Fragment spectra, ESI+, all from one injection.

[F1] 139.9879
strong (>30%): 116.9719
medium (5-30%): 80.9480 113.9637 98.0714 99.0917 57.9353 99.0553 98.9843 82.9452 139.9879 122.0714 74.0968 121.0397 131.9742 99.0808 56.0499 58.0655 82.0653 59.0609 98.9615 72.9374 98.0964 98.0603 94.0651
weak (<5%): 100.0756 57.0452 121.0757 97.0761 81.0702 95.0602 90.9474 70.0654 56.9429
Likely inorganic or metal-containing ion. A better scan would help confirm this. Confidence 0.78. RT 2.4 min.

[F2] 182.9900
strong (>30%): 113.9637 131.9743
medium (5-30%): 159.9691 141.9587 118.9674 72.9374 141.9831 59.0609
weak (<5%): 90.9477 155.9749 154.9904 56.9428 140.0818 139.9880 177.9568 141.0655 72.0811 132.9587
Likely inorganic or metal-containing ion. Confidence 0.80. RT 2.5 min.

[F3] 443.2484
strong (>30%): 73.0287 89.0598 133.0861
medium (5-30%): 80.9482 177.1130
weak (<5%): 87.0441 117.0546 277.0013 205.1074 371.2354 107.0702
C19H39O11+; most likely C19H38O11 as [M+H]+. No structure assigned. Confidence 0.76. RT 2.6 min.
Possible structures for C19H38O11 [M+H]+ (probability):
O=COCCOCCOCCOCCOCCOCCOCCOCCOCCO (in silico), p=0.17
O=C(O)CCOCCOCCOCCOCCOCCOCCOCCOCCO, p=0.05
other, p=0.78

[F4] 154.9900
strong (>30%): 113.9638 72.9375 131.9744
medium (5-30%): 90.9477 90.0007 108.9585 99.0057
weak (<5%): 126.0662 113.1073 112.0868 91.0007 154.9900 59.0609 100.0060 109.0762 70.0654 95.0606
Likely inorganic or metal-containing ion. Confidence 0.80. RT 2.3 min.

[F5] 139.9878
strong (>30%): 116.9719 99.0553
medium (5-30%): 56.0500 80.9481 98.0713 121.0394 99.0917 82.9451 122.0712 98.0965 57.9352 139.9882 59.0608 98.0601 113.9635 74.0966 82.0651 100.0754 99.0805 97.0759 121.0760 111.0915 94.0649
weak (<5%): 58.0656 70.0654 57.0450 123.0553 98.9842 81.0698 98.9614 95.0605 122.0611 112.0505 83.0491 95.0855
Probably not a sample metabolite as such: nickel adduct ion, NiC4H6N2+. Confidence 0.60. RT 2.6 min.

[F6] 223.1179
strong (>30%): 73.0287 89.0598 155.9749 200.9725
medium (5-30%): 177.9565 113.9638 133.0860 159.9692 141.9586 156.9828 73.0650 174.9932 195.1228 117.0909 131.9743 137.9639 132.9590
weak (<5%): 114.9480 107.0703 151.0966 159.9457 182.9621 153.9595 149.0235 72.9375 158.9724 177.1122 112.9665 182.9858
[M+H]+ of C9H18O6, probably 2-[2-[2-(2-hydroxyethoxy)ethoxy]ethoxy]ethyl formate, O=COCCOCCOCCOCCO. Likely class: Carboxylic acids and derivatives. Confidence 0.77. RT 2.3 min.
Possible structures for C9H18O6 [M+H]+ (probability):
2-[2-[2-(2-hydroxyethoxy)ethoxy]ethoxy]ethyl formate, O=COCCOCCOCCOCCO, p=0.77
other, p=0.23

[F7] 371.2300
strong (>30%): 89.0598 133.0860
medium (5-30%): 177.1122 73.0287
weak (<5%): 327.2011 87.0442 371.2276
[M+H]+ of C16H34O9; best candidate, uncertain: Octaethylene glycol, OCCOCCOCCOCCOCCOCCOCCOCCO. Confidence 0.66. RT 2.4 min.
Possible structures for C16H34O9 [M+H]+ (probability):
Octaethylene glycol, OCCOCCOCCOCCOCCOCCOCCOCCO, p=0.66
other, p=0.34

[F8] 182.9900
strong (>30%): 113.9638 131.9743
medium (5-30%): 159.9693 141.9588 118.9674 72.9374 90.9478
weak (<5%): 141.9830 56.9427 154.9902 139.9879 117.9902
Likely inorganic or metal-containing ion. Confidence 0.80. RT 2.3 min.

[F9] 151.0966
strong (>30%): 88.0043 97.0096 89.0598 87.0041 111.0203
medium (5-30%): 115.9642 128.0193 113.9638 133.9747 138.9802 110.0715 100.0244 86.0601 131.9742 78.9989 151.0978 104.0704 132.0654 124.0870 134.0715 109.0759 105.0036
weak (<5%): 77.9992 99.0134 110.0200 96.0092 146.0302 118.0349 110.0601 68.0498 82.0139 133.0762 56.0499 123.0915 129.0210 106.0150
The ion is C6H15O4+. Much of the strong signal is not assigned to this ion. RT 2.4 min.

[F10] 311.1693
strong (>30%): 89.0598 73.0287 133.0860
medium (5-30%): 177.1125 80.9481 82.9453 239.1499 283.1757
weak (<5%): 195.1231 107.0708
[M+H]+ of C13H26O8, probably O=COCCOCCOCCOCCOCCOCCO. Likely class: Carboxylic acids and derivatives. Confidence 0.71. RT 2.4 min.
Possible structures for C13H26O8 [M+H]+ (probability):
O=COCCOCCOCCOCCOCCOCCO, p=0.71
O=C(O)CCOCCOCCOCCOCCOCCO, p=0.03
other, p=0.26

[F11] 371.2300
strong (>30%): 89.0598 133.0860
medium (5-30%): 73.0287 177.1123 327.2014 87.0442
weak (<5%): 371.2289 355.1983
[M+H]+ of C16H34O9; best candidate, uncertain: Octaethylene glycol, OCCOCCOCCOCCOCCOCCOCCOCCO. Confidence 0.66. RT 2.6 min.
Possible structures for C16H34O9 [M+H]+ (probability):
Octaethylene glycol, OCCOCCOCCOCCOCCOCCOCCOCCO, p=0.66
other, p=0.34

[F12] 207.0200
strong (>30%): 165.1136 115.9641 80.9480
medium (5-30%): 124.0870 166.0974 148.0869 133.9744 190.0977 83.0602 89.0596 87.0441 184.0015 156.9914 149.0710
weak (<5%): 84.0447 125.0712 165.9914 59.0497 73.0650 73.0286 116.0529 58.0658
No confident match or formula. RT 2.5 min.

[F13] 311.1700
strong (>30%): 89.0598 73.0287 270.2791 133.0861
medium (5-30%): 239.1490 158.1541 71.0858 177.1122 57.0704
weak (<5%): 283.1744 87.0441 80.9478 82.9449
[M+H]+ of C13H26O8; a weak lead is O=COCCOCCOCCOCCOCCOCCO or something close to it. Confidence 0.52. RT 2.6 min.
Possible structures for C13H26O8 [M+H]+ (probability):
O=COCCOCCOCCOCCOCCOCCO, p=0.38
O=C(O)CCOCCOCCOCCOCCOCCO, p=0.04
other, p=0.58

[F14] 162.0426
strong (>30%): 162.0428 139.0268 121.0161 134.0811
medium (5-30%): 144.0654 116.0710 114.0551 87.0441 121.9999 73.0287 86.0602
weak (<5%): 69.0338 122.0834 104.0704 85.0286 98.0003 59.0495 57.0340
Probably not a sample metabolite as such: calcium adduct ion, CaC2H10N4O2+. Confidence 0.67. RT 2.6 min.

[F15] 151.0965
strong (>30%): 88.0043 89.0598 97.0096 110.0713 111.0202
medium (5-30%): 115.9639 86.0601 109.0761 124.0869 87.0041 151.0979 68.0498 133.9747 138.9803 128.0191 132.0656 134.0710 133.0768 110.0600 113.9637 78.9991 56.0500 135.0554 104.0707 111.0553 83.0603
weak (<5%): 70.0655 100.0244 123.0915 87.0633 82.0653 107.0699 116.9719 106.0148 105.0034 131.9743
Ion formula probably C6H15O4+. Much of the strong signal is not assigned to this ion. RT 2.6 min.

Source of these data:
Mass spectrometer: Q Exactive
Run type: blank
Method: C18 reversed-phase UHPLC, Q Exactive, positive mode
Dataset: EMP 500 Metabolomics
Repository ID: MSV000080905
